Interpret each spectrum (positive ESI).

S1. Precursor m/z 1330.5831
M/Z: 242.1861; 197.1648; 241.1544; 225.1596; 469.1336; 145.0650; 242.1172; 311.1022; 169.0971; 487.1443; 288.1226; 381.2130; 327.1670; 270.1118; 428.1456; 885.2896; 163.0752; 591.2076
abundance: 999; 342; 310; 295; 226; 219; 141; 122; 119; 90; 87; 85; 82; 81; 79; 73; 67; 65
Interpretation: By mass alone: 169.0971 C8H13N2O2+. Formula: undetermined. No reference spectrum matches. Eluted at 310 s.

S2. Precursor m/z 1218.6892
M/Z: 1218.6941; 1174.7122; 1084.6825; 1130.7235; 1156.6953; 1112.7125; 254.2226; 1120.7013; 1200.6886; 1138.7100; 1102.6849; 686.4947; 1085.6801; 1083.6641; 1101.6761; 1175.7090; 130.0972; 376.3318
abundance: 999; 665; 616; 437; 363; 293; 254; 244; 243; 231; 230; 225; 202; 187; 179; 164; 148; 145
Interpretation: By mass alone: 130.0972 C5H12N3O+. Formula: undetermined. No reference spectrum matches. Eluted at 310 s.

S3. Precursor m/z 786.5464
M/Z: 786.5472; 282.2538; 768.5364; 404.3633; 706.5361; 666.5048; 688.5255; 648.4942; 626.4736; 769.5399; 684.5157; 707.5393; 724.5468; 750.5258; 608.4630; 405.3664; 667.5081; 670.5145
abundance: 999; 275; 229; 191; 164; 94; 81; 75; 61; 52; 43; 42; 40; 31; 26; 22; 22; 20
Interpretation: Mass differences fit H2O to 768.5364, 2 H2O to 750.5258. Formula: undetermined. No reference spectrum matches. Eluted at 311 s.

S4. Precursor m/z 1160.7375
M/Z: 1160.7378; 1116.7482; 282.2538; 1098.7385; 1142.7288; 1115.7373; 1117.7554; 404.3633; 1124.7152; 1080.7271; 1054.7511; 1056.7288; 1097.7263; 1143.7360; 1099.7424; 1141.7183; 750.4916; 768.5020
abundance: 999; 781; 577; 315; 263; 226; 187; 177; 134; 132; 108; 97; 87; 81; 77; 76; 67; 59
assignment: C59H106N3O19+ (precursor); C58H106N3O17+ loss of CO2; C16H32N3O+; C58H104N3O16+ loss of CH2O3; C59H104N3O18+ loss of H2O; -; -; C25H46N3O+; -; -; C57H104N3O14+; C56H102N3O15+; -; C59H105N3O18+•; -; -; -; -
Interpretation: Tentative composition C59H106N3O19+. Another ion of the same compound would help confirm this. Eluted at 312 s.

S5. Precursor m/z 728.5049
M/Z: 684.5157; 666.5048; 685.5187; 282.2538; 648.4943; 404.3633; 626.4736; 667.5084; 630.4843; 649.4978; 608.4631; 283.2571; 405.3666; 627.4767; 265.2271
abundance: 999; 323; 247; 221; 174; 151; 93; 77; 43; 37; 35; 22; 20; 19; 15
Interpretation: Mass differences fit CO2 to 684.5157. Formula candidates: C38H70N3O10+, score 0.13. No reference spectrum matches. Eluted at 312 s.

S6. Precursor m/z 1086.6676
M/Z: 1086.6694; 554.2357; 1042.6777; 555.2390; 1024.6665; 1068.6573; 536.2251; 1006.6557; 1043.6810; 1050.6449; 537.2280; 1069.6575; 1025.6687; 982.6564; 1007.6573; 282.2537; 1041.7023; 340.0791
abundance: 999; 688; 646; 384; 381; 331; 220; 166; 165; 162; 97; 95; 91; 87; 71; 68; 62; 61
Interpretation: Mass differences fit H2O to 1068.6573, 2 H2O to 1050.6449, CO2 to 1042.6777. Formula: undetermined. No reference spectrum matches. Eluted at 313 s.

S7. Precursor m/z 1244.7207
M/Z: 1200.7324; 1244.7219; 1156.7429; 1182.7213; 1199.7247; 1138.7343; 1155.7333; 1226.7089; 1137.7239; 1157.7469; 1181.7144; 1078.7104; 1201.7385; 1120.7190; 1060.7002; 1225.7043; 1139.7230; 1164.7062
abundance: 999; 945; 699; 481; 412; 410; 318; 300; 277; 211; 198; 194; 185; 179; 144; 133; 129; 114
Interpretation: Mass differences fit H2O to 1226.7089, CO2 to 1200.7324. Formula: undetermined. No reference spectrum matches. Eluted at 314 s.

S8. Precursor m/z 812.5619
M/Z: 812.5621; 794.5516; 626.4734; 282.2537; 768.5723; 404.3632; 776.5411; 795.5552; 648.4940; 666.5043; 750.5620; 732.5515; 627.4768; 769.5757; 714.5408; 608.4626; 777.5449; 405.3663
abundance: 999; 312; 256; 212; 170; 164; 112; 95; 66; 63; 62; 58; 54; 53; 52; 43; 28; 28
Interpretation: Mass differences fit H2O to 794.5516, 2 H2O to 776.5411, CO2 to 768.5723, C6H10O4 to 666.5043. Formula: undetermined. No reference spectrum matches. Eluted at 315 s.

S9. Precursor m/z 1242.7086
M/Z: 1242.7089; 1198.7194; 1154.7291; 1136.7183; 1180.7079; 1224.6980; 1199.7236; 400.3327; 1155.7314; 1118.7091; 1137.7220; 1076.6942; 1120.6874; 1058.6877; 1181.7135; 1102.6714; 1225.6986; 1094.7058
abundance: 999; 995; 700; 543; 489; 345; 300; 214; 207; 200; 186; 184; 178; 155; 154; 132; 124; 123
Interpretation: Mass differences fit H2O to 1224.6980, CO2 to 1198.7194. Formula: undetermined. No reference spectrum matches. Eluted at 315 s.

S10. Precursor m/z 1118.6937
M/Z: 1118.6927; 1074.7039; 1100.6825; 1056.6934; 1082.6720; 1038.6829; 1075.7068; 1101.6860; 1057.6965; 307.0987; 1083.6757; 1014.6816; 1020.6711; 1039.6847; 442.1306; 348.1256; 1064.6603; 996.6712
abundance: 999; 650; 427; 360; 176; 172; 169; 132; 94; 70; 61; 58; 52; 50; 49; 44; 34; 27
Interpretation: Mass differences fit H2O to 1100.6825, 2 H2O to 1082.6720, CO2 to 1074.7039. Formula: undetermined. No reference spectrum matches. Eluted at 318 s.

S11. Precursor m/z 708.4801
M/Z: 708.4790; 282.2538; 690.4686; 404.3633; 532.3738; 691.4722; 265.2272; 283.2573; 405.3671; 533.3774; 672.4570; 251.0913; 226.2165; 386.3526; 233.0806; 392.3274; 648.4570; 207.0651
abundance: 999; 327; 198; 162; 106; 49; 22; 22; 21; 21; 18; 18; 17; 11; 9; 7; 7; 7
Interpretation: Mass differences fit H2O to 690.4686. Formula candidates: C38H66N3O9+, score 0.54. Top candidate: [M+H]+ of C38H65N3O9. Assuming C38H66N3O9+: peaks explained: 690.4686 C38H64N3O8+, 672.4570 C38H62N3O7+, 532.3738 C30H50N3O5+, 404.3633 C25H46N3O+, 282.2538 C16H32N3O+, 265.2272 C16H29N2O+, 251.0913 C13H15O5+, 226.2165 C14H28NO+. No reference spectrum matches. Eluted at 319 s.

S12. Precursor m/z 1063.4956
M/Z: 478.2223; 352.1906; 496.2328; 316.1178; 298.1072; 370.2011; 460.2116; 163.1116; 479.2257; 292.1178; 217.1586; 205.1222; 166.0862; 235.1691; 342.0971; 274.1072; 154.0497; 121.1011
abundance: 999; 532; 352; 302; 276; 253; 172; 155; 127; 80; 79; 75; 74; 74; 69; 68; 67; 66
assignment: C28H32NO6+; C22H26NO3+; C28H34NO7+; C17H18NO5+; C17H16NO4+; C22H28NO4+; C28H30NO5+; C11H15O+; -; C15H18NO5+; C15H21O+; C13H17O2+; C9H12NO2+; C15H23O2+; C18H16NO6+; C15H16NO4+; C7H8NO3+; C9H13+
Interpretation: Tentative composition C56H75N2O18+. Another ion of the same compound would help confirm this. Eluted at 319 s.

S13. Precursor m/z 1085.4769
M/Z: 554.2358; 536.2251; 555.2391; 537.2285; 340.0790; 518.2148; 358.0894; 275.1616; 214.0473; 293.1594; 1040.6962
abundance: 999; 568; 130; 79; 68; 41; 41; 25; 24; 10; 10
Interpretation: Ion formula C56H74N2NaO18+; adduct and structure open. Some main peaks are unassigned, so the spectrum may be mixed. Eluted at 320 s.

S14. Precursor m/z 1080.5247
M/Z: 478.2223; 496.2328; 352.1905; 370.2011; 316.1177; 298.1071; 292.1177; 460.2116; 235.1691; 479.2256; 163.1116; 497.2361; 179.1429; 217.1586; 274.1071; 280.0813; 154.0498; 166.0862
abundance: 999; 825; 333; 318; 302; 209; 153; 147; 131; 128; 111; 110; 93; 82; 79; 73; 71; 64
assignment: C28H32NO6+; C28H34NO7+; C22H26NO3+; C22H28NO4+; C17H18NO5+; C17H16NO4+; C15H18NO5+; C28H30NO5+; C15H23O2+; -; C11H15O+; -; C12H19O+; C15H21O+; C15H16NO4+; C13H14NO6+; C7H8NO3+; C9H12NO2+
Interpretation: Tentative composition C56H78N3O18+. Another ion of the same compound would help confirm this. Eluted at 322 s.

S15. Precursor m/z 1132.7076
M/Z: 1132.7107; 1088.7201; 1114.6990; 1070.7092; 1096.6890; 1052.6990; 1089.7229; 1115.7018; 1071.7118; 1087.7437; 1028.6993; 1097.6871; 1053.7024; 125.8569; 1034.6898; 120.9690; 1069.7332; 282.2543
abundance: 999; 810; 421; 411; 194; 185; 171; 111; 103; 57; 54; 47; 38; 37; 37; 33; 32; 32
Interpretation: Mass differences fit H2O to 1114.6990, 2 H2O to 1096.6890, CO2 to 1088.7201. Formula: undetermined. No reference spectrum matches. Eluted at 322 s.

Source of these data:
Source: Streptomyces sp.
Acquired on: Q Exactive
Material: culture extract
Time: 14 days
Method: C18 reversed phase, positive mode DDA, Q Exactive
Medium: ISP-2 agar
Extract: methanol
Dataset: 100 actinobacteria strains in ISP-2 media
Keywords: Streptomyces, Natural Products, Actinobacteria
Repository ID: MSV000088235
